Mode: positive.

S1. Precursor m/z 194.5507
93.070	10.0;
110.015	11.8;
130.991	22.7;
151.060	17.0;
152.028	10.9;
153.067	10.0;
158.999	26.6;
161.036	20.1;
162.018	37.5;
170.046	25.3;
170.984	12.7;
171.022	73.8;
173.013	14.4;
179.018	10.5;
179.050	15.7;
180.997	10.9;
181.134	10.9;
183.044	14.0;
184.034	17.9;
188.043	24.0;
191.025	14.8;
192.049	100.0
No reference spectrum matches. No formula scored well. It comes off at 1.4 min.

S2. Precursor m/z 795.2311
134.063	3.3;
175.119	3.4;
229.086	6.5 <C14H13O3+>;
259.104	3.3 <C8H19O9+>;
286.174	3.2 <C22H22+•>;
303.088	6.8 <C16H15O6+>;
304.085	4.3;
341.031	3.2 <C17H9O8+>;
352.059	4.7 <C19H12O7+•>;
469.095	3.2 <C18H22NaO13+>;
487.126	8.6;
488.133	3.2;
521.092	3.3;
612.204	3.4;
613.223	4.1;
633.157	3.4;
633.189	6.3;
674.102	3.7;
736.172	3.7;
792.221	7.0;
793.227	26.9;
795.229	100.0 <C34H44NaO20+ precursor>
Ion formula probably C34H44NaO20+. This scan alone may not settle the call. It comes off at 2.2 min.

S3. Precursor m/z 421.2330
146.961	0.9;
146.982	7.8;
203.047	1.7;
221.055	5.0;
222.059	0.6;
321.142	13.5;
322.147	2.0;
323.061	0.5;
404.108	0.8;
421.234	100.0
Likely formula C18H39O7P ([M+Na]+, ion C18H39NaO7P+). It comes off at 7.6 min.

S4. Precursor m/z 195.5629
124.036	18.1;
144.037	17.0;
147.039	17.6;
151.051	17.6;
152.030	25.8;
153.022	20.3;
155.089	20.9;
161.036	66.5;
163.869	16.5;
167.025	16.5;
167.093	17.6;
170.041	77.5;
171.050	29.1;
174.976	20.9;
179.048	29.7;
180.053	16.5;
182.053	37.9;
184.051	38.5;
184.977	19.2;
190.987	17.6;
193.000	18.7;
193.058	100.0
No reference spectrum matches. No formula scored well. It comes off at 8.2 min.

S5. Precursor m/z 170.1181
79.053	6.4;
81.071	2.8 <C6H9+ (C3H7NO2 lost)>;
85.099	2.8;
88.949	2.5;
93.069	11.3 <C7H9+ (C2H7NO2 lost)>;
107.084	13.6;
109.061	5.1;
111.078	4.0;
125.096	20.1 <C8H13O+ (CH3NO lost)>;
127.979	3.4;
129.830	2.9;
130.966	2.6;
134.892	2.9;
135.082	32.0 <C9H11O+ (H2O + NH3 lost)>;
135.111	2.5;
140.104	2.7;
142.103	3.1;
148.020	2.9;
152.106	7.8;
153.092	37.4 <C9H13O2+ (NH3 lost)>;
155.098	3.2;
170.117	100.0 <C9H16NO2+ precursor>
Ion formula C9H16NO2+; adduct and structure open. This scan alone may not settle the call. It comes off at 8.3 min.

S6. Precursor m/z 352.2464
79.057	5.2;
81.018	23.5 <CH5O4+>;
94.023	8.3;
109.046	4.7;
123.118	4.7;
150.088	17.4;
165.113	94.9 <C7H17O4+ (C11H18NNa lost)>;
178.955	5.6;
193.103	14.0;
194.116	100.0 <C9H17NNaO2+ (C9H18O2 lost)>;
195.120	5.9;
210.111	21.0 <C9H17NNaO3+ (C9H18O lost)>;
263.244	4.9;
285.047	4.9;
306.237	7.8;
320.395	7.4;
324.885	4.9;
325.706	5.9;
337.209	5.1;
340.877	4.9;
349.061	12.0;
350.229	17.9
Ion formula probably C18H35NNaO4+. This scan alone may not settle the call. It comes off at 8.3 min.
Candidates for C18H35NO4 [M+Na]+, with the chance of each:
- CCCCCCCCC1OOC(CCCCCCCC(N)=O)O1 (in silico) (12%)
- other (88%)

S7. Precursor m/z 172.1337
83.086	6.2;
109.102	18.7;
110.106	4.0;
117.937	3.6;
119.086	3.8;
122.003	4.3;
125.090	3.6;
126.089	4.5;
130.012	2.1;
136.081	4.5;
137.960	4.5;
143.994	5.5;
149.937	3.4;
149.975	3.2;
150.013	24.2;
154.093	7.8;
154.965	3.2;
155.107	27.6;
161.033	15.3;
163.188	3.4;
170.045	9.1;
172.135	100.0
Ion formula C9H18NO2+; adduct and structure open. It comes off at 8.4 min.

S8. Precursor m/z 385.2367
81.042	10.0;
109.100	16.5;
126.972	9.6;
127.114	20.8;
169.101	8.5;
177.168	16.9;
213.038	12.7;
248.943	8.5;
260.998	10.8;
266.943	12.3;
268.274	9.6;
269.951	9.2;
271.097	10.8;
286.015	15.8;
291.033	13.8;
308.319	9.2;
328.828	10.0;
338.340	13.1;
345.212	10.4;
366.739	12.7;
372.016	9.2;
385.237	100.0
Ion formula C22H34NaO4+; adduct and structure open. This ion alone may not settle the call. Much of the strong signal is not assigned to this ion. It comes off at 10.5 min.

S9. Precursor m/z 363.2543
90.972	2.1;
99.117	48.7 <C7H15+>;
122.097	2.5;
149.023	100.0 <C8H5O3+>;
150.029	4.4;
167.036	10.2;
184.893	2.4;
197.016	3.5;
226.976	2.6;
247.133	17.1 <C15H19O3+ (C7H16O lost)>;
252.930	2.2;
265.145	11.0 <C15H21O4+ (C7H14 lost)>;
266.039	2.1;
309.926	2.3;
336.892	2.1;
339.670	2.1;
340.118	4.0;
342.143	2.4;
342.914	2.1;
357.003	2.1;
363.254	5.8 <C22H35O4+ precursor>
Likely formula C22H34O4 ([M+H]+, ion C22H35O4+). Class: Benzene and substituted derivatives. This scan alone may not settle the call. It comes off at 10.6 min.
Candidates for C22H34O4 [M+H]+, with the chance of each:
- Diheptyl phthalate, CCCCCCCOC(=O)c1ccccc1C(=O)OCCCCCCC (7%)
- Diisoheptyl phthalate, CC(C)CCCCOC(=O)c1ccccc1C(=O)OCCCCC(C)C (6%)
- other (87%)

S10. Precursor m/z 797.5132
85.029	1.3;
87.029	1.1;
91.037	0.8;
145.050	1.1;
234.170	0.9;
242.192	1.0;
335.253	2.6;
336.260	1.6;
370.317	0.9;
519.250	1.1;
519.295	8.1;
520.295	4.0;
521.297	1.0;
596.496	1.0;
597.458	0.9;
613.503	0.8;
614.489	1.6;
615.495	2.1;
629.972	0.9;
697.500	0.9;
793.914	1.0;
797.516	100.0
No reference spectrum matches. No formula scored well. By mass alone: 85.029 C4H5O2+. It comes off at 12.1 min.

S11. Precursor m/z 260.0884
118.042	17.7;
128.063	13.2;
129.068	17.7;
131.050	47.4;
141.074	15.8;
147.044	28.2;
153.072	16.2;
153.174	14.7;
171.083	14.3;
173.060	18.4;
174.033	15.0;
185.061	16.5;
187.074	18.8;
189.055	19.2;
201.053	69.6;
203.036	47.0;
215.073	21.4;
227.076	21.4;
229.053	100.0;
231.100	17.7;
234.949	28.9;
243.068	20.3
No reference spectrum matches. No formula scored well. It comes off at 15.0 min.

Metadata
Source: Citrus sinensis
Instrument: maXis 4G
Preparation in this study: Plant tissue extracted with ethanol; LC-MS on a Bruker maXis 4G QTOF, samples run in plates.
Material: Budwood
Hlb disease rating: 1
Strain: Hamlin
Genotype: rootstock: Swingle
Dataset: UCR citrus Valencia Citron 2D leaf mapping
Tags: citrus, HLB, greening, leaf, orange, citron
